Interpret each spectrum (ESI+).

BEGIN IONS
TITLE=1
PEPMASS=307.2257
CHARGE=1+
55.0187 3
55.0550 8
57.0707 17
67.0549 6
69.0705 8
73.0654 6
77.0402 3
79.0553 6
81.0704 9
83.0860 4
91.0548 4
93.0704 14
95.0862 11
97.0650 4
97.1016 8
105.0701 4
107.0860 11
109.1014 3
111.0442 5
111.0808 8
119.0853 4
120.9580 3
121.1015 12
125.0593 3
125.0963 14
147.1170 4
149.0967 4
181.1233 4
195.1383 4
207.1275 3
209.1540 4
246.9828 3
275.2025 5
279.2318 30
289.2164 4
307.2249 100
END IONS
Neutral losses: H2O to 289.2164, CO to 279.2318. By mass alone: 125.0963 C8H13O+, 121.1015 C9H13+, 107.0860 C8H11+, 95.0862 C7H11+, 93.0704 C7H9+. Elutes at 5.0 min.

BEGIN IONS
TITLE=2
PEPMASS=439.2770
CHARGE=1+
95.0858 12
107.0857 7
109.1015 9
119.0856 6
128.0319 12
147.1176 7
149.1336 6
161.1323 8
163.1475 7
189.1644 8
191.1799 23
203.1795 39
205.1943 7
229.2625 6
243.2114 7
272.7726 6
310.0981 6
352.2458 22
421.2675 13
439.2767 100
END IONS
Neutral losses: H2O to 421.2675. C21H40N2NaO6+; most likely C21H40N2O6 as [M+Na]+. No structure assigned. A better scan would help confirm this. Confidence 0.89. Elutes at 5.1 min.
Candidates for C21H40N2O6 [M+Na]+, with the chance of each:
CCCCCCCCCCCCCC(O)CC(=O)NCC(=O)NC(CO)C(=O)O (in silico) (7%)
CC(C)CCCCCCCCCCC(O)CC(=O)NCC(=O)NC(CO)C(=O)O (in silico) (6%)
something else (87%)

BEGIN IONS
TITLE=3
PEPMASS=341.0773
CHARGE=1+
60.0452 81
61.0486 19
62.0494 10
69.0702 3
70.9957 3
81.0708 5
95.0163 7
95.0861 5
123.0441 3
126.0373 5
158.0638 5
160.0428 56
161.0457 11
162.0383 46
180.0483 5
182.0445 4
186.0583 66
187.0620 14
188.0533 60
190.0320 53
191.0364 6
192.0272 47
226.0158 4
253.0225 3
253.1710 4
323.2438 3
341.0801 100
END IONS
By mass alone: 95.0861 C7H11+, 60.0452 C2H6NO+. Elutes at 5.1 min.

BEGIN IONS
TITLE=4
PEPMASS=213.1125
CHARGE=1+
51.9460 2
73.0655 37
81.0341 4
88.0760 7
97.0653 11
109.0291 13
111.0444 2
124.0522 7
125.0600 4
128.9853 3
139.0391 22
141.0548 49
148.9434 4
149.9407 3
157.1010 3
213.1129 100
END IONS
C11H17O4+; most likely C11H16O4 as [M+H]+. No structure assigned. Confidence 0.83. Elutes at 5.1 min.

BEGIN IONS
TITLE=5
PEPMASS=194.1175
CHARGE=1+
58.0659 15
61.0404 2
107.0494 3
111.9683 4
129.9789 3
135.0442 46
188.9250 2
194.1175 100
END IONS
Neutral losses: C3H9N to 135.0442. Fragment formulas: 135.0442 C8H7O2+, 107.0494 C7H7O+, 58.0659 C3H8N+. [M]+ of C11H16NO2; best candidate, uncertain: (4-carboxyphenyl)methyl-trimethylazanium, C[N+](C)(C)Cc1ccc(C(=O)O)cc1. Confidence 0.58. Elutes at 5.1 min.
Candidates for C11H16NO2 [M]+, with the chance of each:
(4-carboxyphenyl)methyl-trimethylazanium, C[N+](C)(C)Cc1ccc(C(=O)O)cc1 (58%)
(3-carboxyphenyl)methyl-trimethylazanium, C[N+](C)(C)Cc1cccc(C(=O)O)c1 (6%)
something else (36%)

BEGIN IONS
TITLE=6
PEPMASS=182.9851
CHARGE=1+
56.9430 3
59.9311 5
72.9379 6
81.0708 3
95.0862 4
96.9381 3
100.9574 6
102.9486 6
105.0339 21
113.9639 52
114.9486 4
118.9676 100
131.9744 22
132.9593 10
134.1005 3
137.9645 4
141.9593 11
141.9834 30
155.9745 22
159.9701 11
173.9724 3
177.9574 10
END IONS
Reads as inorganic or metal-containing ion. Confidence 0.80. Elutes at 5.2 min.

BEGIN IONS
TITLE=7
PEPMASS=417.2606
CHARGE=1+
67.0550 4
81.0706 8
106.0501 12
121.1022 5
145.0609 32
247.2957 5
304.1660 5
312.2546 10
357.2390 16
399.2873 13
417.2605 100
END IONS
Fragment formulas: 121.1022 C9H13+, 81.0706 C6H9+, 67.0550 C5H7+. C23H38NaO5+; most likely C23H38O5 as [M+Na]+. No structure assigned. Elutes at 5.2 min.

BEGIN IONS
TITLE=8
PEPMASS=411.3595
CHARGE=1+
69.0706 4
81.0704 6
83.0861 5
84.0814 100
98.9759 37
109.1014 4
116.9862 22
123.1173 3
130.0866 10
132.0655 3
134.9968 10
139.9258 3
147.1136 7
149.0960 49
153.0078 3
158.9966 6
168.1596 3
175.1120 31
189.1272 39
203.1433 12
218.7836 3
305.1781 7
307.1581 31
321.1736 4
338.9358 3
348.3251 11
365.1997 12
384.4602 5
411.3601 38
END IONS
By mass alone: 147.1136 C6H15N2O2+, 130.0866 C6H12NO2+, 84.0814 C5H10N+, 83.0861 C6H11+, 81.0704 C6H9+. Commonly read as 84.0814 (lysine or pipecolate immonium), though other structures fit. Ranked ion formulas (unconfirmed): C24H47N2O3+, score 0.15. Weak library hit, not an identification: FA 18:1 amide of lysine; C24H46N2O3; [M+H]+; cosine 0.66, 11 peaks. Elutes at 5.2 min.

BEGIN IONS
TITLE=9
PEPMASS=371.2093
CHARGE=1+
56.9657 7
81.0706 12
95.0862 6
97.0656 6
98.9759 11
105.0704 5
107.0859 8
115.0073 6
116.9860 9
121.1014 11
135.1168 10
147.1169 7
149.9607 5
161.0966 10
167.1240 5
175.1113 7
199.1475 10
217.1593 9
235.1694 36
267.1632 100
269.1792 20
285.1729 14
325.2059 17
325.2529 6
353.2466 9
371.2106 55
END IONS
Neutral losses: CH2O2 to 325.2059. By mass alone: 147.1169 C11H15+, 135.1168 C10H15+, 121.1014 C9H13+, 107.0859 C8H11+, 81.0706 C6H9+. Ranked ion formulas (unconfirmed): C18H32N2O4P+, score 0.45. Elutes at 5.2 min.

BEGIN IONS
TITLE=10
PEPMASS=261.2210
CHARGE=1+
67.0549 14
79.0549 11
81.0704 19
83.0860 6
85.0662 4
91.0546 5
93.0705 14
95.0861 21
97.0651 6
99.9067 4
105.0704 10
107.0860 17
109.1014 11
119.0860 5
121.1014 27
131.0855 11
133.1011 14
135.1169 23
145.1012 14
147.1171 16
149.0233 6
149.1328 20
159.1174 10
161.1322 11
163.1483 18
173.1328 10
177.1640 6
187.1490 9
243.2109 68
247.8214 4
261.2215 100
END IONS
Neutral losses: H2O to 243.2109. Fragments: 243.2109 C18H27+, 135.1169 C10H15+, 121.1014 C9H13+, 95.0861 C7H11+. A weak lead: FA 18:3, C18H30O2, [M+H-H2O]+. Confidence 0.54. Elutes at 5.3 min.

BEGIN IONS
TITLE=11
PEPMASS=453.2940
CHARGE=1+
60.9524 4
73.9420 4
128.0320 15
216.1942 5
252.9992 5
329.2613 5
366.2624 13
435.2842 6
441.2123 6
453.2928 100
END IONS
Neutral losses: H2O to 435.2842. Peaks explained: 435.2842 C22H40N2NaO5+, 366.2624 C19H37NNaO4+, 128.0320 C3H7NNaO3+. Tentative composition C22H42N2NaO6+. Confidence 0.50. Elutes at 5.3 min.
Candidates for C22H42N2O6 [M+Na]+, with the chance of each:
N-3-hydroxy-13-methyl-hexadecanoyl glycyl-serine, CC(C)CCCCCCCCCCCC(O)CC(=O)NCC(=O)NC(CO)C(=O)O (11%)
something else (89%)

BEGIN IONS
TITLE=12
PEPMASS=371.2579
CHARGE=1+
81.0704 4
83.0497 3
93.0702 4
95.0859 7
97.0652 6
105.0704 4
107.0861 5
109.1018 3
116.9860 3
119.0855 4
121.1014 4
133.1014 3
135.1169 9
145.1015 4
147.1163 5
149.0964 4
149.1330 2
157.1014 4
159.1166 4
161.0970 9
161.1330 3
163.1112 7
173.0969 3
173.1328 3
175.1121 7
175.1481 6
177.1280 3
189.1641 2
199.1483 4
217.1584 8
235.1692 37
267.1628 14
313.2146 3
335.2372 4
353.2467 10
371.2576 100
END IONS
Neutral losses: 2 H2O to 335.2372. Main product ions: 235.1692 C15H23O2+, 217.1584 C15H21O+, 175.1121 C12H15O+, 163.1112 C11H15O+, 161.0970 C11H13O+, 135.1169 C10H15+. [M+H]+ of C24H34O3, probably 3-oxochola-4,6-dien-24-oate, CC(CCC(=O)O)C1CCC2C3C=CC4=CC(=O)CCC4(C)C3CCC12C. Class: Steroids and steroid derivatives. Confidence 0.83. Elutes at 5.3 min.
Candidates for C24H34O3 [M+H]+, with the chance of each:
3-oxochola-4,6-dien-24-oate, CC(CCC(=O)O)C1CCC2C3C=CC4=CC(=O)CCC4(C)C3CCC12C (83%)
C=CCC1CC2=CC(=O)CCC2(C)C2CCC3(C)C(CC(=O)O)CCC3C12 (3%)
something else (14%)

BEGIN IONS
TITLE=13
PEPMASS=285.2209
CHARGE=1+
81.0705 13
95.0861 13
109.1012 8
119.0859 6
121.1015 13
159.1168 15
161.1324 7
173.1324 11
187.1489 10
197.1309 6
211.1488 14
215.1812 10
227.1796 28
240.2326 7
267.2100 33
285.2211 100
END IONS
Neutral losses: H2O to 267.2100. Peaks explained: 227.1796 C17H23+, 211.1488 C16H19+, 159.1168 C12H15+, 121.1015 C9H13+, 95.0861 C7H11+, 81.0705 C6H9+. Composition C20H29O+; not identified further. Confidence 1.00. Elutes at 5.3 min.

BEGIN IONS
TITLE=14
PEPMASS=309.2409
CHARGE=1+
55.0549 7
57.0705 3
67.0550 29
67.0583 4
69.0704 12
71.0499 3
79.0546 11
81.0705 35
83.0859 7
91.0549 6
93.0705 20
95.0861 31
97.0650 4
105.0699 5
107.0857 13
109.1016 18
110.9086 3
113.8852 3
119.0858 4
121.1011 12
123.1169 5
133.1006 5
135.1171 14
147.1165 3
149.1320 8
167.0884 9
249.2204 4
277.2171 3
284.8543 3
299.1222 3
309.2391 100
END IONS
Neutral losses: C2H4O2 to 249.2204. By mass alone: 109.1016 C8H13+, 95.0861 C7H11+, 93.0705 C7H9+, 81.0705 C6H9+, 67.0550 C5H7+. Elutes at 5.3 min.

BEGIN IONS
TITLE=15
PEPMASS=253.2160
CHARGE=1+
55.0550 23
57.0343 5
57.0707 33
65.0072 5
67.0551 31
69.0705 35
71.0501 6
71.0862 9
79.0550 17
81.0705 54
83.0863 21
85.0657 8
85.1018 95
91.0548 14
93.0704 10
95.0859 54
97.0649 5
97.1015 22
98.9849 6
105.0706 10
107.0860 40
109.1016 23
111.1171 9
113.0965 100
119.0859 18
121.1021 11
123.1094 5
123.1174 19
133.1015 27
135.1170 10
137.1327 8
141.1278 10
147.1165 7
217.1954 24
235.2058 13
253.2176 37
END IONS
Neutral losses: H2O to 235.2058, 2 H2O to 217.1954. Fragment formulas: 113.0965 C7H13O+, 85.1018 C6H13+, 81.0705 C6H9+. [M+H-H2O]+ of C16H30O3; best candidate, uncertain: 10-keto palmitic acid, CCCCCCC(=O)CCCCCCCCC(=O)O. Class: Fatty Acyls. Confidence 0.58. Elutes at 5.4 min.
Candidates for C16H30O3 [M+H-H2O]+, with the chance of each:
10-keto palmitic acid, CCCCCCC(=O)CCCCCCCCC(=O)O (58%)
something else (42%)

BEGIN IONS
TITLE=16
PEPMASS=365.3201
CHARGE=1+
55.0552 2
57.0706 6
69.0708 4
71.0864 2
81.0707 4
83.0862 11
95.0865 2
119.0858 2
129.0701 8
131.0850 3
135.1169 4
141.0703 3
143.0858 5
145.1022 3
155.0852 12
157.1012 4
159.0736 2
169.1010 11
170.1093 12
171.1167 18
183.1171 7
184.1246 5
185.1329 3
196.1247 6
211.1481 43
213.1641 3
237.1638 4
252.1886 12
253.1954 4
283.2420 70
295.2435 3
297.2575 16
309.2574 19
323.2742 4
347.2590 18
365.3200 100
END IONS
Neutral losses: C4H8 to 309.2574, C5H8 to 297.2575. Assigned ions: 283.2420 C21H31+, 211.1481 C16H19+. Tentative composition C27H41+. Confidence 0.75. Elutes at 5.4 min.
Candidates, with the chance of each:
Cc1cc2c(c3c1C(C(C)CCCC(C)C)CC3)CCC1CC(O)CCC21C as [M+H-H2O]+ (9%)
Cc1c2c(cc3c1CCC1(C)C3CCC1C(C)CCCC(C)C)C=CCC2 as [M+H]+ (5%)
something else (86%)

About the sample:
Organism: Homo sapiens
Mass spectrometer: Q Exactive
Time: visit T3
Material: feces
Extract: methanol-water (1:1)
Method: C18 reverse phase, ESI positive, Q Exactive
Clinical group: rheumatoid arthritis
Treatment: anti-inflammatory diet
Data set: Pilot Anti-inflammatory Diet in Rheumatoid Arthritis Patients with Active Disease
